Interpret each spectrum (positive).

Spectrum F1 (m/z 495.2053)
250.9687	2
365.1450	14	C16H21N4O6+ loss of C4H11NaO3
495.2065	100	precursor
Call: Ion formula probably C20H32N4NaO9+. This ion alone may not settle the call. Confidence 0.86. RT 176 s.

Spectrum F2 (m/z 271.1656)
84.0794	10
94.0641	6
101.0594	5	C5H9O2+ loss of C8H14N2O2
108.0784	10
126.0924	6	C7H12NO+ loss of C6H11NO3
136.0759	22	C8H10NO+ loss of C5H13NO3
154.0867	11	C8H12NO2+ loss of C5H11NO2
171.1132	9	C8H15N2O2+ loss of C5H8O2
175.1191	5
271.1654	100	precursor
Call: Ion formula probably C13H23N2O4+. Confidence 0.67. RT 194 s.

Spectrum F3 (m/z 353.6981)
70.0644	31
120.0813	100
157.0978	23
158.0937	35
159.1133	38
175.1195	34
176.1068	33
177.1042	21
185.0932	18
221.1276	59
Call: Fragments with one fitting formula: 120.0813 C8H10N+. Often a marker: 120.0813 (phenylalanine immonium); isomers are possible. RT 206 s.

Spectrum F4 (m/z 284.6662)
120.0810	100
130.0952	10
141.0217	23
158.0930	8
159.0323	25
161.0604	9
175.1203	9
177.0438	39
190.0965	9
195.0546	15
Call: No annotation. RT 218 s.

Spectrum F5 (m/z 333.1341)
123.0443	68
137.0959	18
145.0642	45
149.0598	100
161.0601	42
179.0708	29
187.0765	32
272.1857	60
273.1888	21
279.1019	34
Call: Neutral losses: 3 H2O to 279.1019, C6H10O4 to 187.0765. Fragments with one fitting formula: 137.0959 C9H13O+, 123.0443 C7H7O2+. RT 219 s.

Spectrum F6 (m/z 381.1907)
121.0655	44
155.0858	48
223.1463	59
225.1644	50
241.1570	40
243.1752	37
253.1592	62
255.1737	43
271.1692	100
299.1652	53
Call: Fragments with one fitting formula: 155.0858 C12H11+, 121.0655 C8H9O+. RT 221 s.

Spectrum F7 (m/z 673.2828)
319.1053	11	C17H16N2NaO3+
329.1454	18	C13H21N4O6+
361.1172	38
362.1161	11
393.1418	17
501.1871	34
641.2586	89	C33H38N4NaO8+ loss of CH4O
642.2593	39
643.2621	10
673.2842	100	precursor
Call: Ion C34H42N4NaO9+, likely [M+Na]+ of C34H42N4O9; structure open. Confidence 0.86. RT 258 s.

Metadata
Source: Acinonyx jubatus
Acquired on: maXis
Method: C18 positive ESI maXis
Material: feces
Health: healthy
Treatment: diet change to new meat diet
Time: DAY 13
Title: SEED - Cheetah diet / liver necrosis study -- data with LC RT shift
